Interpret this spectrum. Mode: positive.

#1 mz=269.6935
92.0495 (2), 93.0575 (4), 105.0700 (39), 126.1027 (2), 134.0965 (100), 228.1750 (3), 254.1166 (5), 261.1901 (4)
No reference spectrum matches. No formula scored well. Retention time: 325 s.

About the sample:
Source given for the study: Coral
Mass spectrometer: Q Exactive
Dataset: Coral Organelles
MassIVE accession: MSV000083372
